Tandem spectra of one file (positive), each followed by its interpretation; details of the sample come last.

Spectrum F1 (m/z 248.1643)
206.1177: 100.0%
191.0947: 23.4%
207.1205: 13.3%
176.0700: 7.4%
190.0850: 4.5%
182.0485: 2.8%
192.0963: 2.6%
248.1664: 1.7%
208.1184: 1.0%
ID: C15H22NO2+; most likely C15H21NO2 as [M+H]+. No structure assigned. Estimated probability 0.88. Observed at 4.2 min.
Fragment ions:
  248.1664 = C15H22NO2+ precursor
  206.1177 = C12H16NO2+ (loss of C3H6)
  190.0850 = C11H12NO2+ (loss of C4H10)
  176.0700 = C10H10NO2+ (loss of C5H12)

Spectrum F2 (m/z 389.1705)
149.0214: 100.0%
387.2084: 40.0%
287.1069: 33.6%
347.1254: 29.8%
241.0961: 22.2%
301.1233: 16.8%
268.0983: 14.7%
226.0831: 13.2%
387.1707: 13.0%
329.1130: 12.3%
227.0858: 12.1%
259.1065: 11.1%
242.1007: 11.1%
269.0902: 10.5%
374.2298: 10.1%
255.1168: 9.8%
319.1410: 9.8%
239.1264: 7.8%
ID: Neutral losses: C3H6 to 347.1254. Observed at 4.0 min.

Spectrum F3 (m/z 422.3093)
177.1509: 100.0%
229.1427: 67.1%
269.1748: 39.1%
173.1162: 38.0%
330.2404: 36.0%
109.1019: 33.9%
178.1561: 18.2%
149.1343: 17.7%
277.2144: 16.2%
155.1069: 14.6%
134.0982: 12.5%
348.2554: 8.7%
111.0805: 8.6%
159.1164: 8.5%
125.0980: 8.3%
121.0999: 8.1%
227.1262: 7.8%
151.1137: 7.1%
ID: By mass alone: 109.1019 C8H13+. Observed at 4.3 min.

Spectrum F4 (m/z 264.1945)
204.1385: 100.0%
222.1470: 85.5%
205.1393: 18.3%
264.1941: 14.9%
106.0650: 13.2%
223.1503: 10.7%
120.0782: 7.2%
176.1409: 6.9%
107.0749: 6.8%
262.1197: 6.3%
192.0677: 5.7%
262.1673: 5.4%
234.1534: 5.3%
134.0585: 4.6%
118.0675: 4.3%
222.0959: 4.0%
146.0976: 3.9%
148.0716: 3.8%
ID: C16H26NO2+; most likely C16H25NO2 as [M+H]+. No structure assigned. Estimated probability 0.80. Observed at 3.9 min.
Fragment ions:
  264.1941 = C16H26NO2+ precursor
  222.1470 = C13H20NO2+ (loss of C3H6)
  204.1385 = C13H18NO+ (loss of C3H8O)
  134.0585 = C8H8NO+
  106.0650 = C7H8N+

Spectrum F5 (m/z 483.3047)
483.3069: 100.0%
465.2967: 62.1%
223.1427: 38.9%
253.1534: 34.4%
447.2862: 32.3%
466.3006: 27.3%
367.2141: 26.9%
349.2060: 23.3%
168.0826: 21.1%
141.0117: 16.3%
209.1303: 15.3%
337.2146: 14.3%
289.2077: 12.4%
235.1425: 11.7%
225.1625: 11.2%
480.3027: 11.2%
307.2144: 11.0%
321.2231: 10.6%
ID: Neutral losses: H2O to 465.2967, 2 H2O to 447.2862. Observed at 3.7 min.

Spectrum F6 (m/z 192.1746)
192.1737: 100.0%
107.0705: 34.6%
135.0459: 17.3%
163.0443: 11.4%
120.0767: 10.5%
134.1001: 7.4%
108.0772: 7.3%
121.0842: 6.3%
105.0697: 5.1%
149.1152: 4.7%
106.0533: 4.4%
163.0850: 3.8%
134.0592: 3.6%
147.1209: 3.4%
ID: No annotation. Observed at 4.1 min.

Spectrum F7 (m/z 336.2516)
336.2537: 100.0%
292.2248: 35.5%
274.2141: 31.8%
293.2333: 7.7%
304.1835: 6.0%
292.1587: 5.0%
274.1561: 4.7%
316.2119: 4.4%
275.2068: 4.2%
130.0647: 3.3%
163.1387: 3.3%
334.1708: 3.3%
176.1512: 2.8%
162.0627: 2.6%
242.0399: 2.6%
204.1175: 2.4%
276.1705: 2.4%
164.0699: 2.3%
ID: Ion formula probably C20H34NO3+. This scan alone may not settle the call. Estimated probability 0.67. Observed at 3.9 min.
Fragment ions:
  336.2537 = C20H34NO3+ precursor
  292.2248 = C18H30NO2+ (loss of C2H4O)
  274.2141 = C18H28NO+ (loss of C2H6O2)
  164.0699 = C9H10NO2+
  130.0647 = C9H8N+

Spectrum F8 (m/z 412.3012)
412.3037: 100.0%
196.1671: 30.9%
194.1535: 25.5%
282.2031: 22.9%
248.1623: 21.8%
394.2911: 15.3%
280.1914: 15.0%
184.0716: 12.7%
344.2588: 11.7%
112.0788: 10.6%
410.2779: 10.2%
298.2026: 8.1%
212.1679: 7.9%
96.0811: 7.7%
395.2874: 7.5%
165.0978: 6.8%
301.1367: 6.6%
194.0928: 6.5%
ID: Formula candidates: C23H42NO5+ (score 0.49, explains 75%). Neutral losses: H2O to 394.2911. By mass alone: 96.0811 C6H10N+. Observed at 4.1 min.

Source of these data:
Source given for the study: animalia
Acquired on: maXis
Preparation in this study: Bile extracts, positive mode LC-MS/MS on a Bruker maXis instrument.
Material: bile
Method: positive mode LC-MS/MS, maXis
Data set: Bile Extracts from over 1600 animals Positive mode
